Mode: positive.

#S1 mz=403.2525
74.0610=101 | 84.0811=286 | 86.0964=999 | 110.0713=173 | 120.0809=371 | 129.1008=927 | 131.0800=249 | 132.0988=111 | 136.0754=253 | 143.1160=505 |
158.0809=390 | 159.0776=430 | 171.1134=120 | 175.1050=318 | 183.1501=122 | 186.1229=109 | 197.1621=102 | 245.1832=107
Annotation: Ion C18H35N4O6+, likely [M+H]+ of C18H34N4O6; structure open. This scan alone may not settle the call. Eluted at 221 s.
Annotated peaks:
- 74.0610 C3H8NO+
- 84.0811 C5H10N+
- 86.0964 C5H12N+
- 110.0713 C5H8N3+
- 131.0800 C5H11N2O2+
- 136.0754 C8H10NO+
- 143.1160 C7H15N2O+
- 158.0809 C7H12NO3+
- 159.0776 C6H11N2O3+
- 171.1134 C8H15N2O2+
- 183.1501 C10H19N2O+
- 186.1229 C8H16N3O2+
- 197.1621 C11H21N2O+
- 245.1832 C12H25N2O3+

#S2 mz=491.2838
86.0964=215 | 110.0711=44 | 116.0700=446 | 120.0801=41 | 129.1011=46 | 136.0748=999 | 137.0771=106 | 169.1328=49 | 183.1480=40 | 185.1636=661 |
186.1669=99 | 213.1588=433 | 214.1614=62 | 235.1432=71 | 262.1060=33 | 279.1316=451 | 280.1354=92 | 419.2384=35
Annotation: Ion C25H39N4O6+, likely [M+H]+ of C25H38N4O6; structure open. This scan alone may not settle the call. Eluted at 212 s.
Annotated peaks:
- 86.0964 C5H12N+
- 110.0711 C5H8N3+
- 116.0700 C5H10NO2+
- 136.0748 C8H10NO+
- 169.1328 C9H17N2O+
- 185.1636 C10H21N2O+
- 213.1588 C11H21N2O2+
- 235.1432 C13H19N2O2+

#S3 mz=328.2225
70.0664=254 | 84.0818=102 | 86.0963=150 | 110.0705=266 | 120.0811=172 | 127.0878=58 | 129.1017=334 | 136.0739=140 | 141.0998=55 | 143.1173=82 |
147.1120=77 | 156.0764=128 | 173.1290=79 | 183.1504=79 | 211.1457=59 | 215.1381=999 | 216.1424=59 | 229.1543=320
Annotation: [M+H]+ of C16H29N3O4; a weak lead is CCC(C)C(NC(=O)C1CCCN1C(=O)C(N)C(C)C)C(=O)O or something close to it. Eluted at 181 s.
Ranked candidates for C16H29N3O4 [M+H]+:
- CCC(C)C(NC(=O)C1CCCN1C(=O)C(N)C(C)C)C(=O)O: 32%
- Diprotin B, CC(C)CC(NC(=O)C1CCCN1C(=O)C(N)C(C)C)C(=O)O: 21%
- Ile-Pro-Val, CCC(C)C(N)C(=O)N1CCCC1C(=O)NC(C(=O)O)C(C)C: 4%
- something else: 43%
Annotated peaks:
- 70.0664 C4H8N+
- 84.0818 C5H10N+
- 86.0963 C5H12N+
- 110.0705 C5H8N3+
- 127.0878 C6H11N2O+
- 136.0739 C8H10NO+
- 143.1173 C7H15N2O+
- 147.1120 C6H15N2O2+
- 156.0764 C6H10N3O2+
- 173.1290 C8H17N2O2+
- 183.1504 C10H19N2O+
- 211.1457 C11H19N2O2+
- 215.1381 C10H19N2O3+
- 229.1543 C11H21N2O3+ (loss of C5H9NO)

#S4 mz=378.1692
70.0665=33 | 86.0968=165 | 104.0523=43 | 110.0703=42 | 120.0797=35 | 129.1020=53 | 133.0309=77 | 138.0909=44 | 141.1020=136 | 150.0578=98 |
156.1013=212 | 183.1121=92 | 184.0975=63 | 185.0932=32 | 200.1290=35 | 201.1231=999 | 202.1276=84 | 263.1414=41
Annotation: Ion C15H28N3O6S+, likely [M+H]+ of C15H27N3O6S; structure open. Likely class: Polypeptides. Eluted at 180 s.
Ranked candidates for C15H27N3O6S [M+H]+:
- Asp-Leu-Met, CSCCC(NC(=O)C(CC(C)C)NC(=O)C(N)CC(=O)O)C(=O)O: 6%
- Asp-Ile-Met, CCC(C)C(NC(=O)C(N)CC(=O)O)C(=O)NC(CCSC)C(=O)O: 6%
- something else: 88%
Annotated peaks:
- 86.0968 C5H12N+
- 104.0523 C4H10NS+
- 110.0703 C5H8N3+
- 133.0309 C5H9O2S+
- 138.0909 C8H12NO+
- 141.1020 C7H13N2O+
- 150.0578 C5H12NO2S+
- 156.1013 C8H14NO2+
- 183.1121 C9H15N2O2+
- 184.0975 C9H14NO3+
- 201.1231 C9H17N2O3+
- 263.1414 C11H23N2O3S+

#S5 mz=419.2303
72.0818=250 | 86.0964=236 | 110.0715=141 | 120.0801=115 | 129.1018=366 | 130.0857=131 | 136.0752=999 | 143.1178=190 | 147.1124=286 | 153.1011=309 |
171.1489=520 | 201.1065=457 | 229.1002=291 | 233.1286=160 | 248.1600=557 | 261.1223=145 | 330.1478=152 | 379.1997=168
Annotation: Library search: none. No formula scored well. Small ions: 86.0964 C5H12N+, 72.0818 C4H10N+. Eluted at 195 s.

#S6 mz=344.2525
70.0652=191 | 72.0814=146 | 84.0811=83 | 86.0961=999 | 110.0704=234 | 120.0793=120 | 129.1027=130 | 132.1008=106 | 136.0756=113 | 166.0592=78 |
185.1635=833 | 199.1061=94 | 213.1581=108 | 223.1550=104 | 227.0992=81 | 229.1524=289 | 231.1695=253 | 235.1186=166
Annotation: Ion C17H34N3O4+, likely [M+H]+ of C17H33N3O4; structure open. This scan alone may not settle the call. Eluted at 221 s.
Annotated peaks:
- 70.0652 C4H8N+
- 72.0814 C4H10N+
- 84.0811 C5H10N+
- 86.0961 C5H12N+
- 110.0704 C5H8N3+
- 132.1008 C6H14NO2+
- 136.0756 C8H10NO+
- 166.0592 C7H8N3O2+
- 185.1635 C10H21N2O+
- 199.1061 C9H15N2O3+
- 213.1581 C11H21N2O2+
- 229.1524 C11H21N2O3+
- 231.1695 C11H23N2O3+

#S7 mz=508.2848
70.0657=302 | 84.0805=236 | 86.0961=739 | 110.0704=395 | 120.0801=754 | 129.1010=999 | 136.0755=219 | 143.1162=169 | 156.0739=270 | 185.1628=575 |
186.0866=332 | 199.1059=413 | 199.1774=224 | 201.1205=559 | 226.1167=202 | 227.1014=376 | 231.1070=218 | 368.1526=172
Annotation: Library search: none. Candidate ion formulas, none certain: C22H42N3O10+ (score 0.08, explains 92%). Small ions: 86.0961 C5H12N+, 84.0805 C5H10N+, 70.0657 C4H8N+. Eluted at 232 s.

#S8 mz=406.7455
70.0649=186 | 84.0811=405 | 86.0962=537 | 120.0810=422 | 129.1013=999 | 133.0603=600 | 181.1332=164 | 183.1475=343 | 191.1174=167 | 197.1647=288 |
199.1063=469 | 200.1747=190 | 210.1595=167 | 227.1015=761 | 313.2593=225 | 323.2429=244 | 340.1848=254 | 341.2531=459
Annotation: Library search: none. No formula scored well. Small ions: 86.0962 C5H12N+, 84.0811 C5H10N+, 70.0649 C4H8N+. Eluted at 209 s.

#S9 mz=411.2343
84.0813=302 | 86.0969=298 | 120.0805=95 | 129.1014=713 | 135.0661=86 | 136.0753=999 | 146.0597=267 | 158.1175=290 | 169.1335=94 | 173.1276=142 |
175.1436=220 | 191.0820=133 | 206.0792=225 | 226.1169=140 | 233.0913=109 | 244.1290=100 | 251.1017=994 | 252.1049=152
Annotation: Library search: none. No formula scored well. Small ions: 86.0969 C5H12N+, 84.0813 C5H10N+. Eluted at 197 s.

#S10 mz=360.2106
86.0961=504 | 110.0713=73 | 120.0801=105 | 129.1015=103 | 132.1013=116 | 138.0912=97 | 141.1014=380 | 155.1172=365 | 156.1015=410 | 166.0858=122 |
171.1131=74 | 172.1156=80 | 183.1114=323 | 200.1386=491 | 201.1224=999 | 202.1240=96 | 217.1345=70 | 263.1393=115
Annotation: [M+H]+ of C16H29N3O6; a weak lead is Asp-Leu-Ile, CCC(C)C(NC(=O)C(CC(C)C)NC(=O)C(N)CC(=O)O)C(=O)O or something close to it. Likely class: Polypeptides. Eluted at 212 s.
Ranked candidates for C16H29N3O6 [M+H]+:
- Asp-Ile-Ile, CCC(C)C(NC(=O)C(NC(=O)C(N)CC(=O)O)C(C)CC)C(=O)O: 11%
- Asp-Leu-Ile, CCC(C)C(NC(=O)C(CC(C)C)NC(=O)C(N)CC(=O)O)C(=O)O: 8%
- Asp-Leu-Leu, CC(C)CC(NC(=O)C(CC(C)C)NC(=O)C(N)CC(=O)O)C(=O)O: 7%
- Asp-Ile-Leu, CCC(C)C(NC(=O)C(N)CC(=O)O)C(=O)NC(CC(C)C)C(=O)O: 7%
- something else: 67%
Annotated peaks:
- 86.0961 C5H12N+
- 110.0713 C5H8N3+
- 132.1013 C6H14NO2+
- 138.0912 C8H12NO+
- 141.1014 C7H13N2O+
- 155.1172 C8H15N2O+
- 156.1015 C8H14NO2+
- 166.0858 C9H12NO2+
- 171.1131 C8H15N2O2+
- 183.1114 C9H15N2O2+
- 200.1386 C9H18N3O2+
- 201.1224 C9H17N2O3+
- 217.1345 C13H17N2O+
- 263.1393 C14H19N2O3+ (loss of C2H11NO3)

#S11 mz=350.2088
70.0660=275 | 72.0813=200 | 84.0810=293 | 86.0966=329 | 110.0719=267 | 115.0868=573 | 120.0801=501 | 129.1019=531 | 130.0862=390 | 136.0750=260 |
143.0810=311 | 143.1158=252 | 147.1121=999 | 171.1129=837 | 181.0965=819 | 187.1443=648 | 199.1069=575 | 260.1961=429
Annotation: Ion C18H28N3O4+, likely [M+H]+ of C18H27N3O4; structure open. This scan alone may not settle the call. Eluted at 190 s.
Ranked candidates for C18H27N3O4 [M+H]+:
- Phe-Leu-Ala, CC(C)CC(NC(=O)C(N)Cc1ccccc1)C(=O)NC(C)C(=O)O: 12%
- Phe-Ala-Ile, CCC(C)C(NC(=O)C(C)NC(=O)C(N)Cc1ccccc1)C(=O)O: 7%
- Phe-Ile-Ala, CCC(C)C(NC(=O)C(N)Cc1ccccc1)C(=O)NC(C)C(=O)O: 6%
- something else: 75%
Annotated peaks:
- 70.0660 C4H8N+
- 72.0813 C4H10N+
- 84.0810 C5H10N+
- 86.0966 C5H12N+
- 110.0719 C5H8N3+
- 115.0868 C5H11N2O+
- 130.0862 C6H12NO2+
- 136.0750 C8H10NO+
- 143.0810 C6H11N2O2+
- 143.1158 C7H15N2O+
- 147.1121 C6H15N2O2+
- 171.1129 C8H15N2O2+
- 181.0965 C9H13N2O2+
- 187.1443 C9H19N2O2+
- 199.1069 C9H15N2O3+

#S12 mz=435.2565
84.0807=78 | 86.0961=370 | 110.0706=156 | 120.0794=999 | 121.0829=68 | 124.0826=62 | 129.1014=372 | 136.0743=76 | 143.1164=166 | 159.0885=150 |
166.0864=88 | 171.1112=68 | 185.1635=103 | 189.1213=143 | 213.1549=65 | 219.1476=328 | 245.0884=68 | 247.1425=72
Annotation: Ion C20H36N4NaO5+, likely [M+Na]+ of C20H36N4O5; structure open. Another ion of the same compound would help confirm this. Eluted at 229 s.
Annotated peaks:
- 84.0807 C5H10N+
- 86.0961 C5H12N+
- 110.0706 C5H8N3+
- 124.0826 C4H11N3Na+
- 143.1164 C7H15N2O+
- 166.0864 C9H12NO2+
- 185.1635 C10H21N2O+
- 189.1213 C8H17N2O3+
- 213.1549 C9H22N2NaO2+

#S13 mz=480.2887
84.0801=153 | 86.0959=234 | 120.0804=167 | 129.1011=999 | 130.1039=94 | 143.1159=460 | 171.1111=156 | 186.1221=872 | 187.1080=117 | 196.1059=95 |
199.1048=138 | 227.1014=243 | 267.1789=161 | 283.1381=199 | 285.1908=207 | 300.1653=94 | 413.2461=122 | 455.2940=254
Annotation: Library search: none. No formula scored well. Small ions: 86.0959 C5H12N+, 84.0801 C5H10N+. Eluted at 229 s.

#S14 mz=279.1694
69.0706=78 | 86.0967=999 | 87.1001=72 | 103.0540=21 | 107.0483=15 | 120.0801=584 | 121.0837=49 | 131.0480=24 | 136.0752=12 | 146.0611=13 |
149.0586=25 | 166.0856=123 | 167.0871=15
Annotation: [M+H]+ of C15H22N2O3; probably H-Ile-Phe, CCC(C)C(N)C(=O)NC(Cc1ccccc1)C(=O)O or a near isomer. Likely class: Carboxylic acids and derivatives. Eluted at 199 s.
Ranked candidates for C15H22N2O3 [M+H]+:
- H-Ile-Phe, CCC(C)C(N)C(=O)NC(Cc1ccccc1)C(=O)O: 35%
- H-Leu-Phe-OH, CC(C)CC(N)C(=O)NC(Cc1ccccc1)C(=O)O: 22%
- something else: 43%
Annotated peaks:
- 69.0706 C5H9+
- 86.0967 C5H12N+
- 166.0856 C9H12NO2+

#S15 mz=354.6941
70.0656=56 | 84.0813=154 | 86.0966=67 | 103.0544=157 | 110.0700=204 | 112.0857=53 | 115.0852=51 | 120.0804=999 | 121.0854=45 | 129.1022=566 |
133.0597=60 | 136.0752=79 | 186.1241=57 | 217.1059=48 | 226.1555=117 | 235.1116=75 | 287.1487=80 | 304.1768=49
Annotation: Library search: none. No formula scored well. Small ions: 115.0852 C5H11N2O+, 86.0966 C5H12N+, 84.0813 C5H10N+, 70.0656 C4H8N+. Eluted at 181 s.

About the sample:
Source given for the study: food metagenome
Acquired on: maXis
Extract: ethanol
Method: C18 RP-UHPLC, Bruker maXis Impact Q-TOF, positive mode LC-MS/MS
Material: food and beverage
Data set: Global Foodomics dataset 3500
